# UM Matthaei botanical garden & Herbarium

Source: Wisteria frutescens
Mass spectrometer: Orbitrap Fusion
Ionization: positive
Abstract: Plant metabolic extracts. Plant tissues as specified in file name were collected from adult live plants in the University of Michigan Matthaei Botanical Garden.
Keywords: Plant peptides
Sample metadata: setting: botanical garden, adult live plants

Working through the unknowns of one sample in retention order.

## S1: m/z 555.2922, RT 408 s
vs (over 50%): 155.0103 [C3H8O5P+], 313.2733 [C19H37O3+]. m (5 to 20%): 57.0707 [C4H9+], 71.0862 [C5H11+], 83.0862 [C6H11+], 85.1017 [C6H13+], 95.0860 [C7H11+], 98.9843 [H4O4P+], 109.1017 [C8H13+], 239.2367 [C16H31O+], 317.0629 [C9H18O10P+], 393.2389 [C19H38O6P+]. w (up to 5%): 69.0706, 81.0704 [C6H9+], 97.1016, 109.0285 [C6H5O2+], 123.1170, 401.2889 [C22H41O6+].
Call: A weak lead: LPI 16:0, C25H49O12P, [M+H-H2O]+.

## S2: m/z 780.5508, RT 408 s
vs (over 50%): 146.9818 [C2H5NaO4P+], 597.4835. s (20 to 50%): 86.0969 [C5H12N+], 575.5037, 721.4788 [C39H71NaO8P+], 780.5501 [C42H80NNaO8P+ precursor]. m (5 to 20%): 465.2424. w (up to 5%): 129.9827, 142.9820, 191.9094, 195.0077, 197.9198, 332.2544 [C19H35NNaO2+], 338.8721, 384.7604, 687.6352, 701.6531, 719.3834.
Call: Ion C42H80NNaO8P+, likely [M+Na]+ of C42H80NO8P; structure open. Class: Glycerophospholipids.

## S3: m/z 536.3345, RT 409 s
vs (over 50%): 104.1073 [C5H14NO+], 184.0733 [C5H15NO4P+]. s (20 to 50%): 518.3240 [C26H49NO7P+]. m (5 to 20%): 86.0971 [C5H12N+]. w (up to 5%): 500.3136.
Call: A weak lead: LPC 18:2;O, C26H50NO8P, [M+H]+.

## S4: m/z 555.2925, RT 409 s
vs (over 50%): 155.0103 [C3H8O5P+], 313.2734 [C19H37O3+]. m (5 to 20%): 57.0707 [C4H9+], 71.0861 [C5H11+], 81.0704 [C6H9+], 83.0861 [C6H11+], 95.0860 [C7H11+], 98.9844 [H4O4P+], 109.1016 [C8H13+], 239.2365 [C16H31O+], 317.0637 [C9H18O10P+], 393.2406 [C19H38O6P+], 401.2885 [C22H41O6+]. w (up to 5%): 85.1017 [C6H13+], 97.1014, 109.0286 [C6H5O2+], 123.1169, 243.0277.
Call: A weak lead: LPI 16:0, C25H49O12P, [M+H-H2O]+.

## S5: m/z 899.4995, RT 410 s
vs (over 50%): 423.3618 [C30H47O+]. s (20 to 50%): 141.0184 [C6H5O4+], 405.3516 [C30H45+]. m (5 to 20%): 85.0289 [C4H5O2+], 95.0860 [C7H11+], 109.1015 [C8H13+], 159.0285 [C6H7O5+], 175.1482 [C13H19+], 177.1639 [C13H21+], 189.1632 [C14H21+], 201.1628 [C15H21+], 203.1790 [C15H23+], 205.1588 [C14H21O+], 217.1946 [C16H25+], 243.2103 [C18H27+], 365.3182 [C27H41+], 581.3824 [C36H53O6+], 599.3959.
Call: Ion C46H75O17+, likely [M+H]+ of C46H74O17; structure open.

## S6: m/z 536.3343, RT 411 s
vs (over 50%): 104.1073 [C5H14NO+], 184.0733 [C5H15NO4P+]. s (20 to 50%): 518.3242 [C26H49NO7P+]. m (5 to 20%): 86.0970 [C5H12N+], 500.3134 [C26H47NO6P+]. w (up to 5%): 258.1094.
Call: A weak lead: LPC 18:2;O, C26H50NO8P, [M+H]+.

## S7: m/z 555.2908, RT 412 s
vs (over 50%): 155.0103 [C3H8O5P+], 313.2733 [C19H37O3+]. m (5 to 20%): 57.0707 [C4H9+], 71.0862 [C5H11+], 81.0704 [C6H9+], 83.0862 [C6H11+], 85.1018 [C6H13+], 95.0859 [C7H11+], 98.9846 [H4O4P+], 104.1073, 109.1013 [C8H13+], 123.1172 [C9H15+], 239.2372 [C16H31O+], 317.0628 [C9H18O10P+], 393.2400 [C19H38O6P+], 401.2899 [C22H41O6+]. w (up to 5%): 97.1017, 537.2812 [C25H46O10P+].
Call: A weak lead: LPI 16:0, C25H49O12P, [M+H-H2O]+.

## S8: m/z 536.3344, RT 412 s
vs (over 50%): 104.1073 [C5H14NO+], 184.0732 [C5H15NO4P+]. s (20 to 50%): 518.3239 [C26H49NO7P+]. m (5 to 20%): 86.0969 [C5H12N+], 500.3130 [C26H47NO6P+].
Call: A weak lead: LPC 18:2;O, C26H50NO8P, [M+H]+.

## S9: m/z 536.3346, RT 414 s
vs (over 50%): 184.0733 [C5H15NO4P+]. s (20 to 50%): 104.1073 [C5H14NO+], 518.3243 [C26H49NO7P+]. m (5 to 20%): 500.3132 [C26H47NO6P+]. w (up to 5%): 86.0969.
Call: A weak lead: LPC 18:2;O, C26H50NO8P, [M+H]+.

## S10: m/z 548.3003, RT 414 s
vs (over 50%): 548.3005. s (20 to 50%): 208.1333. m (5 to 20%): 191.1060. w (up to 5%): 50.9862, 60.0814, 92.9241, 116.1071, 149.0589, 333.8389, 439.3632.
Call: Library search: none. Formula candidates: C33H42NO6+, score 0.48. Small ions: 60.0814 C3H10N+.

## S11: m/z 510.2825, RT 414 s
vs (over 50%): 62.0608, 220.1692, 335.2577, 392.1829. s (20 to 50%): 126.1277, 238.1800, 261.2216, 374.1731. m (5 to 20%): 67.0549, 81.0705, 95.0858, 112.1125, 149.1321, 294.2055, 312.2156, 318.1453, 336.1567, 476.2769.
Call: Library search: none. Formula candidates: C30H40NO6+, score 0.09. Small ions: 149.1321 C11H17+, 126.1277 C8H16N+, 112.1125 C7H14N+, 95.0858 C7H11+, 81.0705 C6H9+, 67.0549 C5H7+, 62.0608 C2H8NO+.

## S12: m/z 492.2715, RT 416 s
vs (over 50%): 179.1435 [C12H19O+], 320.2584 [C20H34NO2+], 351.2534 [C21H35O4+]. s (20 to 50%): 277.2148 [C18H29O2+], 431.2205 [C21H36O7P+]. m (5 to 20%): 71.0860 [C5H11+], 99.0807 [C6H11O+], 133.1010 [C10H13+], 151.1116 [C10H15O+], 155.0105 [C3H8O5P+], 161.1322 [C12H17+], 229.1418 [C12H21O4+], 259.2055 [C18H27O+], 399.8779, 410.1252, 471.8126, 474.2603 [C23H41NO7P+], 492.2713 [C23H43NO8P+ precursor].
Call: Ion formula probably C23H43NO8P+. Class: Glycerophospholipids.
Ranked candidates for C23H42NO8P [M+H]+: CCCc1oc(CCCCCCCCC(=O)OCC(O)COP(=O)(O)OCCN)c(C)c1C (in silico) (0.08) | CCCc1oc(CCCCCCCCC(=O)OC(CO)COP(=O)(O)OCCN)c(C)c1C (in silico) (0.06) | not listed (0.86)

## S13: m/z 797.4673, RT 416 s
vs (over 50%): 141.0181 [C6H5O4+], 423.3619 [C30H47O+], 441.3726 [C30H49O2+]. s (20 to 50%): 203.1797 [C15H23+], 217.1948 [C16H25+]. m (5 to 20%): 85.0290 [C4H5O2+], 95.0859 [C7H11+], 109.1014 [C8H13+], 145.0494 [C6H9O4+], 159.0286 [C6H7O5+], 163.0597 [C6H11O5+], 175.1478 [C13H19+], 177.1637 [C13H21+], 189.1636 [C14H21+], 219.1742 [C15H23O+], 221.1900 [C15H25O+], 247.2053 [C17H27O+], 405.3522 [C30H45+].
Call: Tentatively Soyasaponin III, CC1(C)CC(O)C2(C)CCC3(C)C(=CCC4C5(C)CCC(OC6OC(C(=O)O)C(O)C(O)C6OC6OC(CO)C(O)C(O)C6O)C(C)(CO)C5CCC43C)C2C1 or a related isomer (C42H68O14, [M+H]+).
Ranked candidates for C42H68O14 [M+H]+: Soyasaponin III, CC1(C)CC(O)C2(C)CCC3(C)C(=CCC4C5(C)CCC(OC6OC(C(=O)O)C(O)C(O)C6OC6OC(CO)C(O)C(O)C6O)C(C)(CO)C5CCC43C)C2C1 (0.29) | not listed (0.71)

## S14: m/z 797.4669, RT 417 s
vs (over 50%): 141.0182 [C6H5O4+], 423.3618 [C30H47O+], 441.3725 [C30H49O2+]. s (20 to 50%): 203.1794 [C15H23+], 217.1949 [C16H25+]. m (5 to 20%): 85.0289 [C4H5O2+], 95.0859 [C7H11+], 109.1014 [C8H13+], 145.0495 [C6H9O4+], 159.0287 [C6H7O5+], 163.0600 [C6H11O5+], 177.1637 [C13H21+], 189.1637 [C14H21+], 215.1795 [C16H23+], 219.1741 [C15H23O+], 221.1898 [C15H25O+], 247.2053 [C17H27O+], 405.3516 [C30H45+].
Call: Tentatively Soyasaponin III, CC1(C)CC(O)C2(C)CCC3(C)C(=CCC4C5(C)CCC(OC6OC(C(=O)O)C(O)C(O)C6OC6OC(CO)C(O)C(O)C6O)C(C)(CO)C5CCC43C)C2C1 or a related isomer (C42H68O14, [M+H]+).
Ranked candidates for C42H68O14 [M+H]+: Soyasaponin III, CC1(C)CC(O)C2(C)CCC3(C)C(=CCC4C5(C)CCC(OC6OC(C(=O)O)C(O)C(O)C6OC6OC(CO)C(O)C(O)C6O)C(C)(CO)C5CCC43C)C2C1 (0.29) | not listed (0.71)

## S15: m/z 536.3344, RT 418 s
vs (over 50%): 104.1073 [C5H14NO+], 184.0733 [C5H15NO4P+]. s (20 to 50%): 518.3241 [C26H49NO7P+]. m (5 to 20%): 86.0970 [C5H12N+], 500.3128 [C26H47NO6P+]. w (up to 5%): 374.2879.
Call: A weak lead: LPC 18:2;O, C26H50NO8P, [M+H]+.

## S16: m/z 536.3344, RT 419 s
vs (over 50%): 104.1073 [C5H14NO+], 184.0732 [C5H15NO4P+], 518.3241 [C26H49NO7P+]. m (5 to 20%): 86.0969 [C5H12N+], 500.3141 [C26H47NO6P+]. w (up to 5%): 374.2888.
Call: A weak lead: LPC 18:2;O, C26H50NO8P, [M+H]+.

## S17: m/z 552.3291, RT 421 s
vs (over 50%): 104.1073 [C5H14NO+], 184.0732 [C5H15NO4P+]. m (5 to 20%): 59.0737, 86.0969 [C5H12N+], 312.1202 [C11H23NO7P+], 423.2379, 455.2274, 518.3234, 534.3185 [C26H49NO8P+], 552.3299 [C26H51NO9P+ precursor]. w (up to 5%): 58.0659, 222.0896, 256.0943, 299.1141, 326.1355, 368.1826 [C15H31NO7P+], 464.2415.
Call: A weak lead: LPC 18:2;O2, C26H50NO9P, [M+H]+.

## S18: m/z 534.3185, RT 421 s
vs (over 50%): 104.1073 [C5H14NO+], 184.0733 [C5H15NO4P+]. s (20 to 50%): 534.3185 [C26H49NO8P+ precursor]. m (5 to 20%): 86.0970 [C5H12N+], 516.3093 [C26H47NO7P+]. w (up to 5%): 258.1098.
Call: Likely the lipid PC 18:2 (C26H48NO8P, [M+H]+).

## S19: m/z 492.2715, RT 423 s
vs (over 50%): 229.1434 [C12H21O4+]. s (20 to 50%): 166.1591 [C11H20N+], 184.1697 [C11H22NO+], 277.2158 [C18H29O2+], 320.2585 [C20H34NO2+], 351.2527 [C21H35O4+], 474.2609 [C23H41NO7P+], 492.2748 [C23H43NO8P+ precursor]. m (5 to 20%): 62.0609 [C2H8NO+], 109.1017 [C8H13+], 227.1270 [C12H19O4+], 238.1799 [C14H24NO2+], 264.1353 [C11H23NO4P+], 431.2198 [C21H36O7P+]. w (up to 5%): 173.1171 [C9H17O3+], 307.0938 [C12H20O7P+], 325.1060 [C12H22O8P+], 352.1519 [C14H27NO7P+].
Call: A weak lead: LPE 18:3;O, C23H42NO8P, [M+H]+. This scan alone may not settle the call.

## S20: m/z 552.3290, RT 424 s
vs (over 50%): 104.1073 [C5H14NO+], 184.0732 [C5H15NO4P+]. m (5 to 20%): 86.0969 [C5H12N+], 464.2404 [C21H39NO8P+], 518.3238. w (up to 5%): 60.0815, 534.3196.
Call: A weak lead: LPC 18:2;O2, C26H50NO9P, [M+H]+.

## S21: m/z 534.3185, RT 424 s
vs (over 50%): 104.1073 [C5H14NO+], 184.0732 [C5H15NO4P+]. s (20 to 50%): 534.3178 [C26H49NO8P+ precursor]. m (5 to 20%): 86.0969 [C5H12N+], 434.2298 [C20H37NO7P+], 516.3085 [C26H47NO7P+]. w (up to 5%): 258.1096.
Call: Likely the lipid PC 18:2 (C26H48NO8P, [M+H]+).

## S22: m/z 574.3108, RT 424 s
vs (over 50%): 104.1073 [C5H14NO+], 427.1488, 486.2226 [C21H38NNaO8P+]. s (20 to 50%): 515.2375 [C23H41NaO9P+], 574.3090 [C26H50NNaO9P+ precursor]. m (5 to 20%): 86.0967 [C5H12N+], 146.9819 [C2H5NaO4P+], 206.0548 [C5H14NNaO4P+], 261.0728, 314.2773, 373.2354, 387.1183 [C15H25NaO8P+], 391.2457, 492.2392, 497.2299. w (up to 5%): 427.2042, 446.1906 [C18H34NNaO8P+], 458.2267.
Call: A weak lead: LPC 18:2;O2, C26H50NO9P, [M+Na]+.

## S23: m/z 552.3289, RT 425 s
vs (over 50%): 104.1073 [C5H14NO+], 184.0732 [C5H15NO4P+]. m (5 to 20%): 86.0968 [C5H12N+], 464.2409 [C21H39NO8P+], 518.3245. w (up to 5%): 125.0001, 446.2310, 534.3180.
Call: A weak lead: LPC 18:2;O2, C26H50NO9P, [M+H]+.

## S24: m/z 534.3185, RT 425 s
vs (over 50%): 104.1073 [C5H14NO+], 184.0733 [C5H15NO4P+]. s (20 to 50%): 534.3175 [C26H49NO8P+ precursor]. m (5 to 20%): 86.0968 [C5H12N+], 516.3104 [C26H47NO7P+]. w (up to 5%): 437.2180, 493.2454.
Call: Likely the lipid PC 18:2 (C26H48NO8P, [M+H]+).

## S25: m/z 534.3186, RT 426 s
vs (over 50%): 104.1073 [C5H14NO+], 184.0733 [C5H15NO4P+]. s (20 to 50%): 534.3185 [C26H49NO8P+ precursor]. m (5 to 20%): 86.0969 [C5H12N+], 437.2162, 516.3107 [C26H47NO7P+]. w (up to 5%): 262.2527, 436.2166, 493.2506.
Call: Likely the lipid PC 18:2 (C26H48NO8P, [M+H]+).
